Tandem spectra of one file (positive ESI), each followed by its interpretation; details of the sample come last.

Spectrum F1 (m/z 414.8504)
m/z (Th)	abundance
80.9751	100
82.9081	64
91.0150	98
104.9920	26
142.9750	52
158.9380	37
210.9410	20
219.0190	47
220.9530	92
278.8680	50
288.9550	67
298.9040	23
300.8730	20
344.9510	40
Reads as inorganic or metal-containing ion. Eluted at 488 s.

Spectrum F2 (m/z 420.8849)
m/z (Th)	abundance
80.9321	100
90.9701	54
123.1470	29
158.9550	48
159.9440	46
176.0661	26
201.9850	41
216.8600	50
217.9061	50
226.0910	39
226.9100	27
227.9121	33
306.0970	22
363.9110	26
Reads as inorganic or metal-containing ion. This scan alone may not settle the call. Eluted at 486 s.

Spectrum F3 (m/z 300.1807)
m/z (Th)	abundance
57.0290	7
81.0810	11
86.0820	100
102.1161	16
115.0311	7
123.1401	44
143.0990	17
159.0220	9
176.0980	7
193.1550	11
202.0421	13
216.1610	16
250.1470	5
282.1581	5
Ion formula probably C15H26NO5+. Eluted at 487 s.

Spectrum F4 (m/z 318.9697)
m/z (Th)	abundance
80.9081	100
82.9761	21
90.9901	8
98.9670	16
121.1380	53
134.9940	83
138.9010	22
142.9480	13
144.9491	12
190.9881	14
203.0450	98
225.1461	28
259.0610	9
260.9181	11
Reads as inorganic or metal-containing ion. This scan alone may not settle the call. Eluted at 489 s.

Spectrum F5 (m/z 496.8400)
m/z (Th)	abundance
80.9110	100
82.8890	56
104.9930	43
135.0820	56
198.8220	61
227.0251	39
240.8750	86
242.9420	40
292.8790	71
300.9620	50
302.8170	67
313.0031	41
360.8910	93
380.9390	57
Reads as inorganic or metal-containing ion. Eluted at 490 s.

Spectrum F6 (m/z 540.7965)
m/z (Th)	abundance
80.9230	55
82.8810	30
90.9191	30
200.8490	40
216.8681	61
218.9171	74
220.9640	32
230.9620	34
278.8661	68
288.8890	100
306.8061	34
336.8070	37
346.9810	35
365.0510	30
Reads as inorganic or metal-containing ion. Eluted at 487 s.

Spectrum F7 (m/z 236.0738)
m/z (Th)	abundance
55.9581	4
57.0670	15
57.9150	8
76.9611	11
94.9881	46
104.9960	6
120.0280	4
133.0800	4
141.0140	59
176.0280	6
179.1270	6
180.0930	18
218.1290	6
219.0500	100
Ion formula probably C12H14NO2S+. This scan alone may not settle the call. Eluted at 489 s.

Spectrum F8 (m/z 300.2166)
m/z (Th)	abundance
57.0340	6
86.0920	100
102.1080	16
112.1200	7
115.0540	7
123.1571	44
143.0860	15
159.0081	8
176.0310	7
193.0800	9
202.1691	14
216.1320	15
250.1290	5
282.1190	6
The ion is C16H30NO4+. This scan alone may not settle the call. Some main peaks are unassigned, so the spectrum may be mixed. Eluted at 489 s.

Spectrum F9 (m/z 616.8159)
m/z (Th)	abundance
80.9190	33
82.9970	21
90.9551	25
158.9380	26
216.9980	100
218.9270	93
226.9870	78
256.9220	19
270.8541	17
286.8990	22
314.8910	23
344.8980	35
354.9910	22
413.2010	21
Reads as inorganic or metal-containing ion. Eluted at 490 s.

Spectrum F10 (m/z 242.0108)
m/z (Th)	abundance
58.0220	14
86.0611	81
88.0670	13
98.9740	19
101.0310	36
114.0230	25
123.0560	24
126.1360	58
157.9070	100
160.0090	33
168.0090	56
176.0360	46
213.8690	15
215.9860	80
Mass differences fit C2H2O3 to 168.0090. Eluted at 487 s.

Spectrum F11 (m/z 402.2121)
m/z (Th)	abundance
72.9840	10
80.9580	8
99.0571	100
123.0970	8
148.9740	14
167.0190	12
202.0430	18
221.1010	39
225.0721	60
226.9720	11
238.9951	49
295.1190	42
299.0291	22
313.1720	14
Ion formula probably C19H32NO8+. This scan alone may not settle the call. Some main peaks are unassigned, so the spectrum may be mixed. Eluted at 491 s.

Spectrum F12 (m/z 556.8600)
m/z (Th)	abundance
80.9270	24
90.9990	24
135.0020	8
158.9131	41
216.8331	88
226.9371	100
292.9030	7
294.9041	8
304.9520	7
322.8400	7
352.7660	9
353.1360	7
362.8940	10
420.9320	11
Reads as inorganic or metal-containing ion. Eluted at 490 s.

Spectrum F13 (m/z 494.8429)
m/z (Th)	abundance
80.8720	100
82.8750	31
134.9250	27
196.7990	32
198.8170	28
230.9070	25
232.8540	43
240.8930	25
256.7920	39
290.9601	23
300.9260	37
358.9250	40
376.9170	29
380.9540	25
Reads as inorganic or metal-containing ion. Eluted at 491 s.

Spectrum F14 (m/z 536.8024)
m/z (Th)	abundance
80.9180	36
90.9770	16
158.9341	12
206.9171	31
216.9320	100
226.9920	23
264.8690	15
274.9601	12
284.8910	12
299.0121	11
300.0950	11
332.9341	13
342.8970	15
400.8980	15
Reads as inorganic or metal-containing ion. Eluted at 488 s.

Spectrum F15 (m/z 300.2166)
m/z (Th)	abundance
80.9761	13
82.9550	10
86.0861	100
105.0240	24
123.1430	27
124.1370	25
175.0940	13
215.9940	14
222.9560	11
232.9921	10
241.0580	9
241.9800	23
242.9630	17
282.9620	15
The ion is C16H30NO4+. This scan alone may not settle the call. Some main peaks are unassigned, so the spectrum may be mixed. Eluted at 490 s.

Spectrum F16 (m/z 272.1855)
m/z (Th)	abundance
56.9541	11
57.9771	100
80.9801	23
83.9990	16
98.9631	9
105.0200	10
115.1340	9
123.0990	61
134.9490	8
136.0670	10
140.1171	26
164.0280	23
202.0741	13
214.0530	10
The ion is C14H26NO4+. This scan alone may not settle the call. Some main peaks are unassigned, so the spectrum may be mixed. Eluted at 489 s.

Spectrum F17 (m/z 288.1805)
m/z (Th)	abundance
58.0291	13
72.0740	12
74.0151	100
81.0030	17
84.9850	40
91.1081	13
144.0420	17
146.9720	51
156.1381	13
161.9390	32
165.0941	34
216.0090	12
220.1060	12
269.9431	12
Ion formula probably C14H26NO5+. Eluted at 486 s.

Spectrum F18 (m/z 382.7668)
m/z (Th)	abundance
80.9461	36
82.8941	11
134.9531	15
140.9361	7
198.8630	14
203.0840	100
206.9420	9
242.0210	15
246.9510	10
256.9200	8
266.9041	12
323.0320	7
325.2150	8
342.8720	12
Reads as inorganic or metal-containing ion. Eluted at 490 s.

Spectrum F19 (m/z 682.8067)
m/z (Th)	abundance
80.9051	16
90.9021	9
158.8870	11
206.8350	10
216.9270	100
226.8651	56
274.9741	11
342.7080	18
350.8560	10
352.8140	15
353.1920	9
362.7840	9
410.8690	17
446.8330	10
Reads as inorganic or metal-containing ion. Eluted at 488 s.

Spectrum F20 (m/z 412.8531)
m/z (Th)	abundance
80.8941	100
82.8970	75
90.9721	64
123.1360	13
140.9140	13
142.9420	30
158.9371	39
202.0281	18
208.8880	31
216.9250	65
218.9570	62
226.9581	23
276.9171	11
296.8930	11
Reads as inorganic or metal-containing ion. Eluted at 487 s.

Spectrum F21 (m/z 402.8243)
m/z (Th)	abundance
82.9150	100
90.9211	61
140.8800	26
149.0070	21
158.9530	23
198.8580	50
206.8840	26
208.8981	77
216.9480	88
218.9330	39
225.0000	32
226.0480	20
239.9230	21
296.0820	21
Reads as inorganic or metal-containing ion. Eluted at 488 s.

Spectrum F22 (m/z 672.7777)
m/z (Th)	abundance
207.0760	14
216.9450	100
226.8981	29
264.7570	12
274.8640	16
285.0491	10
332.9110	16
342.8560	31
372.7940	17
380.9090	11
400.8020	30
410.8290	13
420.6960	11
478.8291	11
Reads as inorganic or metal-containing ion. Eluted at 487 s.

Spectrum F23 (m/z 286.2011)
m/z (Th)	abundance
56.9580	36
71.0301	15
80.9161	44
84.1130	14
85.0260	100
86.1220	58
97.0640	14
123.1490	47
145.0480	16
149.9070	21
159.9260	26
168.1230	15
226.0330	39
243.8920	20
Ion formula probably C15H28NO4+. Some main peaks are unassigned, so the spectrum may be mixed. Eluted at 486 s.

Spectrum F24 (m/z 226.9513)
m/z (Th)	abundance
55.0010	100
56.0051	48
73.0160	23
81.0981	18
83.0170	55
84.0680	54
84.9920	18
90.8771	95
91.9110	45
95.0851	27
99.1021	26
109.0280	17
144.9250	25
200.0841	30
No annotation. Eluted at 489 s.

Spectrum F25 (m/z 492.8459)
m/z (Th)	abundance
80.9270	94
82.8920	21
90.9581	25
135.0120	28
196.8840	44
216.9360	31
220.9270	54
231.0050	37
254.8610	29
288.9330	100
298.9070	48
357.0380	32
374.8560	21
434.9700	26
Reads as inorganic or metal-containing ion. Eluted at 486 s.

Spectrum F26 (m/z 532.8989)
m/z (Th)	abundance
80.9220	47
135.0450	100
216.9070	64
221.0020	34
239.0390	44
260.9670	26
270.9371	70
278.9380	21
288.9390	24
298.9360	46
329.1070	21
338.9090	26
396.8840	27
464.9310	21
Reads as inorganic or metal-containing ion. Eluted at 488 s.

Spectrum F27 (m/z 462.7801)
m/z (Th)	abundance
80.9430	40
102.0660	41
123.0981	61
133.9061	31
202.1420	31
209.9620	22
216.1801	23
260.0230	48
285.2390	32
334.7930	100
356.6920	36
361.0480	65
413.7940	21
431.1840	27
Unassigned. Eluted at 490 s.

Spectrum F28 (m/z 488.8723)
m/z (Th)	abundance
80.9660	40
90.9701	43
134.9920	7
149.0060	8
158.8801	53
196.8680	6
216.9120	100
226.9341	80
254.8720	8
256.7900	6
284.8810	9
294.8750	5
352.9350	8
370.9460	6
Reads as inorganic or metal-containing ion. Eluted at 487 s.

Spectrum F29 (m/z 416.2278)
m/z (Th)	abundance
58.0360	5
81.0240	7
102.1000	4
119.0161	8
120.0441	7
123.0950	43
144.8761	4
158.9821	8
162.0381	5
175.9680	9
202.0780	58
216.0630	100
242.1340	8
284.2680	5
The ion is C20H34NO8+. This scan alone may not settle the call. Eluted at 489 s.
Peaks:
  216.0630: C9H12O6+•
  202.0780: C16H10+•
  120.0441: C7H6NO+

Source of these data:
Organism: Homo sapiens
Mass spectrometer: Orbitrap Eclipse
Study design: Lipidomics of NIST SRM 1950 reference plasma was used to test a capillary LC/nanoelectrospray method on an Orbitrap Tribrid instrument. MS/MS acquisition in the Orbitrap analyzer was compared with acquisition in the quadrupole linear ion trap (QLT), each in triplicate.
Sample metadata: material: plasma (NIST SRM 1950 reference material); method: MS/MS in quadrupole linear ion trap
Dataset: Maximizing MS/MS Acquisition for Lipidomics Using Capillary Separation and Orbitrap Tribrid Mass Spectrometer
